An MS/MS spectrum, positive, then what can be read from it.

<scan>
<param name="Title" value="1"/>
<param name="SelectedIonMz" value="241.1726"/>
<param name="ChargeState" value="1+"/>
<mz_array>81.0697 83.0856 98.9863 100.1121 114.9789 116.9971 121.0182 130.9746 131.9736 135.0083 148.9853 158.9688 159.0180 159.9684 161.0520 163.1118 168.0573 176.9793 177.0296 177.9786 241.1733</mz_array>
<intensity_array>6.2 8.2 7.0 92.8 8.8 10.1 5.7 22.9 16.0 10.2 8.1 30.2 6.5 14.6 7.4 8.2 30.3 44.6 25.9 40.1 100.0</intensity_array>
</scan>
[M+H]+ of C13H24N2S, probably N,N'-Dicyclohexylthiourea, S=C(NC1CCCCC1)NC1CCCCC1. Some main peaks are unassigned, so the spectrum may be mixed. RT = 5.5 min

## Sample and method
Sample origin: Homo sapiens
Mass spectrometer: Q Exactive
Study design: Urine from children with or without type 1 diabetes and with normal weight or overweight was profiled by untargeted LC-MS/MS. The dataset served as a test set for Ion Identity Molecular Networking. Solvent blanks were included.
Run details: method: C18 RP-UHPLC, positive mode, Q Exactive; material: urine
Dataset: IIN - Seed Urine Data
Tags: Urine, Diabetes, Human
